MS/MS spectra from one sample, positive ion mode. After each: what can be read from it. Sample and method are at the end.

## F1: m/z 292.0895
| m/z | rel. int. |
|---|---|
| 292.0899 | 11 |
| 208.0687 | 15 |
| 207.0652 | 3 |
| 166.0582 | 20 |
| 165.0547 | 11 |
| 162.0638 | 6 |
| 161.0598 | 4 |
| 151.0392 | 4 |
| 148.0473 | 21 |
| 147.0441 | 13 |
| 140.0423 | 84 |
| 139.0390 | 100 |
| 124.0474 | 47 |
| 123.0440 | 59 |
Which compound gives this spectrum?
Ion formula C15H15O6+; adduct and structure open. The selected precursor is its M+1 isotope peak. RT = 1.4 min

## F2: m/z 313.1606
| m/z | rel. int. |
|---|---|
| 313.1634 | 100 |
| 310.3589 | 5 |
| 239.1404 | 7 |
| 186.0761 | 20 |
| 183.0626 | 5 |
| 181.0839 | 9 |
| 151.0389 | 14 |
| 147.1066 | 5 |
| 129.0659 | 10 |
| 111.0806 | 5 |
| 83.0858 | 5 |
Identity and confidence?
By mass alone: 111.0806 C7H11O+, 83.0858 C6H11+. RT = 1.5 min

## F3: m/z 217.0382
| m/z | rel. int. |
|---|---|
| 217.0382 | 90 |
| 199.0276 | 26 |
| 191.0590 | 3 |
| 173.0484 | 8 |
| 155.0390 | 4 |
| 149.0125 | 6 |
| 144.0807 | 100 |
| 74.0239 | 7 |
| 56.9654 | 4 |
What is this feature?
Precursor loses H2O to 199.0276. By mass alone: 74.0239 C2H4NO2+. RT = 1.7 min

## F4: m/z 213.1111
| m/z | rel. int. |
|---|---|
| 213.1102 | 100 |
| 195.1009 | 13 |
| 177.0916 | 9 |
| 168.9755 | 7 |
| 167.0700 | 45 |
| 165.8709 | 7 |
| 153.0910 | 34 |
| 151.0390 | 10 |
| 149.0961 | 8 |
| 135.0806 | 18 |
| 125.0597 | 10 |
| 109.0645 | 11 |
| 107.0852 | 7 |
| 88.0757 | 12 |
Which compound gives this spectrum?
Precursor loses H2O to 195.1009, C2H6O to 167.0700, C2H4O2 to 153.0910, CH2O2 + H2O to 149.0961. By mass alone: 149.0961 C10H13O+, 135.0806 C9H11O+, 125.0597 C7H9O2+, 109.0645 C7H9O+, 107.0852 C8H11+, 88.0757 C4H10NO+. RT = 1.4 min

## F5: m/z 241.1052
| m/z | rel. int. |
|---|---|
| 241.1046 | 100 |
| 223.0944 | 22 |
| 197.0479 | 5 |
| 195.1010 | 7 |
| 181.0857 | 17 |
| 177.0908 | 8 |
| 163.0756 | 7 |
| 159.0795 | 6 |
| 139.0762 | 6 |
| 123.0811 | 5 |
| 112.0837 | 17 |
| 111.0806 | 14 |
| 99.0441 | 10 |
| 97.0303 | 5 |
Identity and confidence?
Ion C10H18NaO5+, likely [M+Na]+ of C10H18O5; structure open. A better scan would help confirm this. RT = 1.4 min.
Annotated peaks: 241.1046 C10H18NaO5+ (precursor); 223.0944 C10H16NaO4+ loss of H2O; 181.0857 C10H13O3+ loss of H5NaO2; 163.0756 C10H11O2+ loss of H7NaO3; 139.0762 C8H11O2+ loss of C2H7NaO3; 123.0811 C8H11O+ loss of C2H7NaO4; 111.0806 C7H11O+ loss of C3H7NaO4; 99.0441 C5H7O2+ loss of C5H11NaO3

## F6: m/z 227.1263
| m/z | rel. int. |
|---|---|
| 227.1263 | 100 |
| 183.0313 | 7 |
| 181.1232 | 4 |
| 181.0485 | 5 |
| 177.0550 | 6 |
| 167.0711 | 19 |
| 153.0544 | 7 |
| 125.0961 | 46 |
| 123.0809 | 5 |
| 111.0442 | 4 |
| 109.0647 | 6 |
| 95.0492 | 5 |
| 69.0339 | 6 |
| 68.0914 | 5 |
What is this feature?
By mass alone: 153.0544 C8H9O3+, 125.0961 C8H13O+, 123.0809 C8H11O+, 111.0442 C6H7O2+, 109.0647 C7H9O+, 95.0492 C6H7O+, 69.0339 C4H5O+. RT = 1.4 min

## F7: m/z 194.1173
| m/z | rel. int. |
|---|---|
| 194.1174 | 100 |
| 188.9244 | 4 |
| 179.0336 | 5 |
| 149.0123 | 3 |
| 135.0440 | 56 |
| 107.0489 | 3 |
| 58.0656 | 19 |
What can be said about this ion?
Ion C11H16NO2+, likely [M]+ of C11H16NO2; structure open. RT = 1.6 min.
Candidates for C11H16NO2 [M]+, with the chance of each: (4-carboxyphenyl)methyl-trimethylazanium, C[N+](C)(C)Cc1ccc(C(=O)O)cc1, p=0.51; (3-carboxyphenyl)methyl-trimethylazanium, C[N+](C)(C)Cc1cccc(C(=O)O)c1, p=0.06; not listed, p=0.43
Annotated peaks: 194.1174 C11H16NO2+ (precursor); 135.0440 C8H7O2+ loss of C3H9N; 107.0489 C7H7O+ loss of C4H9NO; 58.0656 C3H8N+ loss of C8H8O2

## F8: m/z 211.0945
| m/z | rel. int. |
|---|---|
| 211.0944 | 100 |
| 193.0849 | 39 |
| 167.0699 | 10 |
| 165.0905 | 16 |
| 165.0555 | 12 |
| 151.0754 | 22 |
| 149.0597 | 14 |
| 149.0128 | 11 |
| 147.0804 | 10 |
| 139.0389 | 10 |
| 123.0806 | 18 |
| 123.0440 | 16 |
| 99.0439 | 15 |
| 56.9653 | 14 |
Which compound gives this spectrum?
Ion formula probably C9H16NaO4+. A better scan would help confirm this. RT = 1.5 min

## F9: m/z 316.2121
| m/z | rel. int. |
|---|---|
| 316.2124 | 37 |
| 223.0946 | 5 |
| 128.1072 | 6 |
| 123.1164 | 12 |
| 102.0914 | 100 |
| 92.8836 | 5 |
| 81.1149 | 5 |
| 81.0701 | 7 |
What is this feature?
Ion C16H30NO5+, likely [M+H]+ of C16H29NO5; structure open. Likely class: Fatty Acyls. RT = 1.8 min.
Candidates for C16H29NO5 [M+H]+, with the chance of each: COC(=O)CCC(=O)OCCN1C(C)(C)CC(O)CC1(C)C, p=0.11; CC1(C)CC(OC(=O)CCCC(=O)O)CC(C)(C)N1CCO (in silico), p=0.03; COC(=O)CCC(=O)OC1CC(C)(C)N(CCO)C(C)(C)C1 (in silico), p=0.03; not listed, p=0.83
Annotated peaks: 316.2124 C16H30NO5+ (precursor); 128.1072 C7H14NO+ loss of C9H16O4; 123.1164 C9H15+ loss of C7H15NO5; 102.0914 C5H12NO+; 81.0701 C6H9+

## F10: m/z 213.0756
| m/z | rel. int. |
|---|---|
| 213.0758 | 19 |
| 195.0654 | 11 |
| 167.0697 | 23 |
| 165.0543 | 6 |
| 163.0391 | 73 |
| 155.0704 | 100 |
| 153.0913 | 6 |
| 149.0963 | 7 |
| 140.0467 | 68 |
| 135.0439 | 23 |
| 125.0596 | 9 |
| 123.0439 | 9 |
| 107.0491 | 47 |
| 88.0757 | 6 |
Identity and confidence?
[M+H]+ of C10H12O5, probably Danielone, COc1cc(C(=O)CO)cc(OC)c1O. Likely class: Organooxygen compounds. RT = 1.7 min.
Candidates for C10H12O5 [M+H]+, with the chance of each: Danielone, COc1cc(C(=O)CO)cc(OC)c1O, p=0.74; not listed, p=0.26
Annotated peaks: 213.0758 C10H13O5+ (precursor); 195.0654 C10H11O4+ loss of H2O; 167.0697 C9H11O3+ loss of CH2O2; 165.0543 C9H9O3+ loss of CH4O2; 163.0391 C9H7O3+ loss of CH6O2; 155.0704 C8H11O3+ (piece *c1cc(OC)c(O)c(OC)c1); 140.0467 C7H8O3+•; 135.0439 C8H7O2+ methylenedioxybenzyl or methoxybenzoyl; 125.0596 C7H9O2+ loss of C3H4O3; 123.0439 C7H7O2+ loss of C3H6O3; 107.0491 C7H7O+ loss of C3H6O4

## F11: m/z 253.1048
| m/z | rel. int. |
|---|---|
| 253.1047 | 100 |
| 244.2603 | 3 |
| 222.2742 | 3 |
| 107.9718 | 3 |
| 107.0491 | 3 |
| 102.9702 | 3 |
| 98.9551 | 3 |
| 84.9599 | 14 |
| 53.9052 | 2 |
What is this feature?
Ion formula probably C11H18NaO5+. A better scan would help confirm this. RT = 1.4 min

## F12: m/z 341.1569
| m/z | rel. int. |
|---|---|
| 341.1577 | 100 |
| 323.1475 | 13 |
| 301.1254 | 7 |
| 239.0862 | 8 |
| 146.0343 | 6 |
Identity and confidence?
Ion formula probably C15H26NaO7+. RT = 1.6 min.
Annotated peaks: 341.1577 C15H26NaO7+ (precursor); 323.1475 C15H24NaO6+ loss of H2O; 301.1254 C12H22NaO7+ loss of C3H4

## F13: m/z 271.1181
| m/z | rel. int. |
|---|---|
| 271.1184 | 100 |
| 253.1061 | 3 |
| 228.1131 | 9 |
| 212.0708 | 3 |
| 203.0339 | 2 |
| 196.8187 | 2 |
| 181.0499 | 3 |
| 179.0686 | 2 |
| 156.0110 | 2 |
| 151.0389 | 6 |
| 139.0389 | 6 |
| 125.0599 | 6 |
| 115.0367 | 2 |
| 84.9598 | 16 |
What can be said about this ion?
Precursor loses HNCO to 228.1131, C6H10O4 to 125.0599. By mass alone: 139.0389 C7H7O3+, 125.0599 C7H9O2+. RT = 1.4 min

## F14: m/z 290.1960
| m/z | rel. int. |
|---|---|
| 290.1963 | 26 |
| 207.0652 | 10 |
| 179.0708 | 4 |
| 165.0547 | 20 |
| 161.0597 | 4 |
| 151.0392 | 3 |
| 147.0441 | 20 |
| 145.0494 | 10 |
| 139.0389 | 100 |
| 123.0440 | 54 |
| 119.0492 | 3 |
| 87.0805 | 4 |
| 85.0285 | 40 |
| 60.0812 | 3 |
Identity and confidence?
Ion formula probably C14H28NO5+. The call may need more than this one scan. RT = 1.5 min.
Annotated peaks: 290.1963 C14H28NO5+ (precursor); 147.0441 C9H7O2+ loss of C5H21NO3; 145.0494 C6H9O4+ loss of C8H19NO; 139.0389 C7H7O3+ loss of C7H21NO2; 123.0440 C7H7O2+ loss of C7H21NO3; 85.0285 C4H5O2+

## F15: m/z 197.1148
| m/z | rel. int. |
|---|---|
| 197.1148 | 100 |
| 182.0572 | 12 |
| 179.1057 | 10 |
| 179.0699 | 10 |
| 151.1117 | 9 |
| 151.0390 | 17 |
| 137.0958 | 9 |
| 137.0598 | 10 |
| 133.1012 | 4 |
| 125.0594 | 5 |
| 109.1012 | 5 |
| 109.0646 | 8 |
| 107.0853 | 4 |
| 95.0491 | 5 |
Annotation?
Ion formula probably C9H18NaO3+. The call may need more than this one scan. RT = 1.7 min

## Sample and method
Source: Homo sapiens
MS platform: Q Exactive
Clinical group: Staphylococcus aureus device infection
Time: day 16
Material: skin swab
Extract: ethanol-water (1:1)
Method: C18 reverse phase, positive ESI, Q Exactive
Treatment: bacteriophage therapy with antibiotics
Data set: Bacteriophage
